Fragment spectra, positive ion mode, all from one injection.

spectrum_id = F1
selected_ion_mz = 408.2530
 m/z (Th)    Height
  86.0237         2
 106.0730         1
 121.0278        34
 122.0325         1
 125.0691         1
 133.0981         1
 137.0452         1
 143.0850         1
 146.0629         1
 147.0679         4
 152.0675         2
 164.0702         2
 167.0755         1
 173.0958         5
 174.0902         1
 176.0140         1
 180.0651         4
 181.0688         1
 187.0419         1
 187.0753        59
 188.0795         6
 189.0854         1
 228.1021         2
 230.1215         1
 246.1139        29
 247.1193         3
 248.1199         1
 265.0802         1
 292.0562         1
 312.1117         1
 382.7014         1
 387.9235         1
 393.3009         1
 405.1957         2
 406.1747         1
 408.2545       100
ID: Best ion formula, uncertain: C26H34NO3+. This scan alone may not settle the call. Elutes at 9.2 min.
Fragment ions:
408.2545: C26H34NO3+ precursor
187.0753: C12H11O2+
180.0651: C9H10NO3+
173.0958: C12H13O+
121.0278: C7H5O2+
86.0237: C3H4NO2+

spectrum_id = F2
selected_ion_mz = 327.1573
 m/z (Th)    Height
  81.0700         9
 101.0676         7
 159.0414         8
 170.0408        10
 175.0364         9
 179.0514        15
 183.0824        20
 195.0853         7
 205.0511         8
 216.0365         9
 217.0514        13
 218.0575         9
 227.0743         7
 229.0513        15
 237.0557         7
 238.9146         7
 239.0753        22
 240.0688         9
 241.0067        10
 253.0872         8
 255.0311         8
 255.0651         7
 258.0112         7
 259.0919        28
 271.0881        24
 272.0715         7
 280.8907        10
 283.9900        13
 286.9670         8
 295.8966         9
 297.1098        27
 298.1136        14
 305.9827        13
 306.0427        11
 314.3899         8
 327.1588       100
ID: Composition C20H23O4+; not identified further. This scan alone may not settle the call. Much of the strong signal is not assigned to this ion. Elutes at 9.2 min.

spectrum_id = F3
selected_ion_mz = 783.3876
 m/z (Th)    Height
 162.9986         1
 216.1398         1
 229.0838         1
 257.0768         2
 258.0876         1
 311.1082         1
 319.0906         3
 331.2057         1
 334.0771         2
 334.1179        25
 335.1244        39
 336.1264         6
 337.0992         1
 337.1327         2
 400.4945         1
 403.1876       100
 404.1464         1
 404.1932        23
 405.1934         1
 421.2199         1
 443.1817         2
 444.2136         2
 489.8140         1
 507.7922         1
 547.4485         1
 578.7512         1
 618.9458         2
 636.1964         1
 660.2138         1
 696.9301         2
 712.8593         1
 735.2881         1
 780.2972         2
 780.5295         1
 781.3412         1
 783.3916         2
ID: Best ion formula, uncertain: C48H56NaO8+. Likely class: Coumarins and derivatives. Elutes at 9.4 min.

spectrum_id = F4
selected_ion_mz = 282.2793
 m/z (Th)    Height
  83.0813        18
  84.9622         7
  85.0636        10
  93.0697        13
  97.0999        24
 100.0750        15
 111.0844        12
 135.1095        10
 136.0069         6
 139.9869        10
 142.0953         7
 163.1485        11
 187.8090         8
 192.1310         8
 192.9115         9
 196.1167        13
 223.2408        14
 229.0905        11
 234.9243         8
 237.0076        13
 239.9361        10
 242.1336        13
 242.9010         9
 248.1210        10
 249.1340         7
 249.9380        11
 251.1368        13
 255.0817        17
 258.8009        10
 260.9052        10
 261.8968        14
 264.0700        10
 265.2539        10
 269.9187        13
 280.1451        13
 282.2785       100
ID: Best ion formula, uncertain: C18H36NO+. Much of the strong signal is not assigned to this ion. Elutes at 9.4 min.

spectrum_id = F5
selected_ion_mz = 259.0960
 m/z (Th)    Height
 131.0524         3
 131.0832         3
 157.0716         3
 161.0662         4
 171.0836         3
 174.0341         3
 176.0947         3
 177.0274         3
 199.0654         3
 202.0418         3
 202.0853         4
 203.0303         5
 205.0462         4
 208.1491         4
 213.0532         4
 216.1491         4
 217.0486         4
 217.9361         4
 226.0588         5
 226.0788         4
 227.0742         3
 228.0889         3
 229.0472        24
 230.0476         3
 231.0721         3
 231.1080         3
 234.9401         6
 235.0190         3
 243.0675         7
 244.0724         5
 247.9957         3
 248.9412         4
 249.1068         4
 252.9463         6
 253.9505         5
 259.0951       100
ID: Composition C15H15O4+; not identified further. Elutes at 9.4 min.

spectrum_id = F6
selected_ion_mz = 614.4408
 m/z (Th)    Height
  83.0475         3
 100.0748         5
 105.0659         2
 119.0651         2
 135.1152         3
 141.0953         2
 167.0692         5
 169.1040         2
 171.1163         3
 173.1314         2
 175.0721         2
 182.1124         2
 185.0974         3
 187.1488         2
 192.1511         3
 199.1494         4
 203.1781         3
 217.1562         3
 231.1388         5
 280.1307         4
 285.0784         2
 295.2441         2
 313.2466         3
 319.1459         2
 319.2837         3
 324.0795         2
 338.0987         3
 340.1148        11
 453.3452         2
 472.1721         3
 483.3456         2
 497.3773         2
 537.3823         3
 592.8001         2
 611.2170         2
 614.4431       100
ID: Low-mass fragments fit 171.1163 C13H15+. Formula: undetermined. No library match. Elutes at 9.5 min.

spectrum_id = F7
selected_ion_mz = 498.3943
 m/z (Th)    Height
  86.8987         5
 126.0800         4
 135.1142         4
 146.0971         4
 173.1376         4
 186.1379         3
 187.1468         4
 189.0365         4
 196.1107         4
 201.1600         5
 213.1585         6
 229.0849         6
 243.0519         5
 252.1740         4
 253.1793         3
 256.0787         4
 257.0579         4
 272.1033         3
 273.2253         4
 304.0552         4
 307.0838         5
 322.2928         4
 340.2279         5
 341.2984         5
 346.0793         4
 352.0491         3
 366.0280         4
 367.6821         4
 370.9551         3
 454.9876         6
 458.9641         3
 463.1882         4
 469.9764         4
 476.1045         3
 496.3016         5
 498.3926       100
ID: Best ion formula, uncertain: C32H52NO3+. This scan alone may not settle the call. Elutes at 9.5 min.

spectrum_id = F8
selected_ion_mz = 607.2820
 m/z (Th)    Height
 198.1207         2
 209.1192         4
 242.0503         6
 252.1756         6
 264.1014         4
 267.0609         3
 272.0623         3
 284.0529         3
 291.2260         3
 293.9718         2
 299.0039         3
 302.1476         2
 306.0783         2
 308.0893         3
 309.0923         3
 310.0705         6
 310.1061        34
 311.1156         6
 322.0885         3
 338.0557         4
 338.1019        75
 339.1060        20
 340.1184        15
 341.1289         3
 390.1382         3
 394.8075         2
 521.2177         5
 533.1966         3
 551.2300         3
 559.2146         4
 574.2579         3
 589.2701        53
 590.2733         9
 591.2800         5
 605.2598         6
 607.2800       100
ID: Best ion formula, uncertain: C37H39N2O6+. Elutes at 9.5 min.
Fragment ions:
607.2800: C37H39N2O6+ precursor
589.2701: C37H37N2O5+ (H2O lost)
340.1184: C19H18NO5+
338.1019: C19H16NO5+
311.1156: C21H15N2O+
310.1061: C18H16NO4+
310.0705: C17H12NO5+
308.0893: C18H14NO4+
284.0529: C15H10NO5+
264.1014: C17H14NO2+
252.1756: C18H22N+

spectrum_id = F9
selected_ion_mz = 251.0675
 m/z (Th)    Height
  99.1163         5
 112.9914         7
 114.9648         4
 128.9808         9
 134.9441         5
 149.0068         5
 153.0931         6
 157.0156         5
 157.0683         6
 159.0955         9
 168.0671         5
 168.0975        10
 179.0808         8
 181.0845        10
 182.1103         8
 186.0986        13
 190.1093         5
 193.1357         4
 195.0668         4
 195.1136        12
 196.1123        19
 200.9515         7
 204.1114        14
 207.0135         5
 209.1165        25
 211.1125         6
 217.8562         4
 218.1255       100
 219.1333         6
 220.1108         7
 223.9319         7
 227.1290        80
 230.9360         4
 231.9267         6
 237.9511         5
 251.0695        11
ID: Composition C14H12NaO3+; not identified further. Another ion of the same compound would help confirm this. Much of the strong signal is not assigned to this ion. Elutes at 9.5 min.

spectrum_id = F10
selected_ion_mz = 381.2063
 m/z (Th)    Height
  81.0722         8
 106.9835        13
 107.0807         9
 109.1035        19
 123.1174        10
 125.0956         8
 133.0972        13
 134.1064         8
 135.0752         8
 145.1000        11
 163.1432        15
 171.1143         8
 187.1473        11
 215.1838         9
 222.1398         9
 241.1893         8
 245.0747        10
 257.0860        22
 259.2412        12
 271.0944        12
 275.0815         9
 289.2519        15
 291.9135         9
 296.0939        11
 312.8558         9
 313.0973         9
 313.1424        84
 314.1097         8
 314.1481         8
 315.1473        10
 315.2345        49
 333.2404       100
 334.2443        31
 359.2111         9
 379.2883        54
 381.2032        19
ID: Best ion formula, uncertain: C24H29O4+. This scan alone may not settle the call. Much of the strong signal is not assigned to this ion. Elutes at 9.5 min.

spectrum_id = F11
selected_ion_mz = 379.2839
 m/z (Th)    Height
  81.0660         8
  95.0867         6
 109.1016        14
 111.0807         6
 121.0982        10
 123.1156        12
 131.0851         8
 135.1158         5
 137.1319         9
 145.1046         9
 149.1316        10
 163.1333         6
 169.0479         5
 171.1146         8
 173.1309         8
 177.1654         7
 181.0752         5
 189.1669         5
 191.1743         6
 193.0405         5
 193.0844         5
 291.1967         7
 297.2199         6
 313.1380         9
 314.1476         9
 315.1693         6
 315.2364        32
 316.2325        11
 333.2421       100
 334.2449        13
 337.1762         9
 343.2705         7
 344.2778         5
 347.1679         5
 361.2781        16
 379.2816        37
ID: Best ion formula, uncertain: C23H39O4+. Elutes at 9.5 min.
Fragment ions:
379.2816: C23H39O4+ precursor
333.2421: C21H33O3+ (C2H6O lost)
297.2199: C21H29O+ (C2H10O3 lost)
291.1967: C18H27O3+ (C5H12O lost)
193.0844: C11H13O3+
173.1309: C13H17+
169.0479: C8H9O4+
163.1333: C8H19O3+
149.1316: C11H17+
137.1319: C10H17+
135.1158: C10H15+
131.0851: C10H11+
123.1156: C9H15+
111.0807: C7H11O+
109.1016: C8H13+
Candidates, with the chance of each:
CCCCCC(C)(O)C=CC1C(O)CC(=O)C1CCCCCCC(=O)OCC as [M+H-H2O]+ (in silico): 0.05
Meteneprost, C=C1CC(O)C(C=CC(O)C(C)(C)CCCC)C1CC=CCCCC(=O)O as [M+H]+: 0.05
none of these: 0.90

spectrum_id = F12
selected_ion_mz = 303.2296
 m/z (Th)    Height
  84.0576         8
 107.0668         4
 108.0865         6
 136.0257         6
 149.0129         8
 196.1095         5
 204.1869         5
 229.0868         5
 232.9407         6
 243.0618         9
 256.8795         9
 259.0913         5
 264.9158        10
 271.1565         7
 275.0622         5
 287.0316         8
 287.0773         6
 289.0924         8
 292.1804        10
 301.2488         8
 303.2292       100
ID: Composition C18H32NaO2+; not identified further. Another ion of the same compound would help confirm this. Elutes at 9.6 min.

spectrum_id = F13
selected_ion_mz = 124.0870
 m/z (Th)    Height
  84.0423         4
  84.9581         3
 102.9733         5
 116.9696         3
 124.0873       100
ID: Best ion formula, uncertain: C6H10N3+. Elutes at 9.6 min.

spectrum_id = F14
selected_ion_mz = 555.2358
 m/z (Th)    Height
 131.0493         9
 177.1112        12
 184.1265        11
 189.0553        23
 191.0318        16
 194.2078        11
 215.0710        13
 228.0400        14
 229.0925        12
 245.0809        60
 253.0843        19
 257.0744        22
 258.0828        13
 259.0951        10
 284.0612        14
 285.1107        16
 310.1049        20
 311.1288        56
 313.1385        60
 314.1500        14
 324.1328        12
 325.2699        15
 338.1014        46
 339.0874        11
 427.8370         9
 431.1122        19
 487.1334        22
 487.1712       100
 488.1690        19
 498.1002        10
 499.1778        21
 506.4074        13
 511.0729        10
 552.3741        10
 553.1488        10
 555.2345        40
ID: Ion C34H35O7+, likely [M+H]+ of C34H34O7; structure open. This scan alone may not settle the call. Elutes at 9.6 min.
Fragment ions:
555.2345: C34H35O7+ precursor
499.1778: C30H27O7+ (C4H8 lost)
487.1712: C29H27O7+ (C5H8 lost)
431.1122: C25H19O7+
339.0874: C19H15O6+
311.1288: C19H19O4+
285.1107: C17H17O4+
259.0951: C15H15O4+
253.0843: C16H13O3+
245.0809: C14H13O4+
215.0710: C13H11O3+
191.0318: C10H7O4+
189.0553: C11H9O3+
131.0493: C9H7O+

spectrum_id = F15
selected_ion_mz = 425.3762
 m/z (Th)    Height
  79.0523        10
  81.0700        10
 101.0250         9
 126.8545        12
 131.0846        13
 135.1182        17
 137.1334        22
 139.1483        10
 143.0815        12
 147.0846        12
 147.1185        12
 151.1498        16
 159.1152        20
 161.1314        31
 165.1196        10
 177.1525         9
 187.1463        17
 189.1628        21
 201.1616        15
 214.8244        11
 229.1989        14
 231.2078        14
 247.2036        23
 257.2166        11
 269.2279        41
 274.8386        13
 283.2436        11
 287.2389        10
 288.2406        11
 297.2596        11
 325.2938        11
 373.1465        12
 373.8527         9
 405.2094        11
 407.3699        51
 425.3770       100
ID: Composition C30H49O+; not identified further. Elutes at 9.7 min.

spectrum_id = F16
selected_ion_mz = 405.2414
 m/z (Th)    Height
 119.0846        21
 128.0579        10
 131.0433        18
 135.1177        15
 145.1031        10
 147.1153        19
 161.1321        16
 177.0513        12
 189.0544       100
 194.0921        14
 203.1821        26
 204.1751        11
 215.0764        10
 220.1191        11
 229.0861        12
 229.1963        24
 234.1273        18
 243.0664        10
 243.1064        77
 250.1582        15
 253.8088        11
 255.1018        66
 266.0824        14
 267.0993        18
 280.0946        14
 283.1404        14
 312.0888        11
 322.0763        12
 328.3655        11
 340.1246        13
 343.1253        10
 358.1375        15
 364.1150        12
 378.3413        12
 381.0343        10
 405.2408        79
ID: Low-mass fragments fit 161.1321 C12H17+, 135.1177 C10H15+. Formula: undetermined. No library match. Elutes at 9.7 min.

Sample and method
Organism: Citrus sinensis
MS platform: maXis 4G
Preparation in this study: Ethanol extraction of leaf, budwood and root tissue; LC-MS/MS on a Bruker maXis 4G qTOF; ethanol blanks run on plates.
Sample: strain: Ruby Red scion; genotype: rootstock 897 (Cleo x Flying Dragon Trifoliate); disease rating: 4; material: Roots; health: Sick; setting: orchard grove; extract: ethanol
Data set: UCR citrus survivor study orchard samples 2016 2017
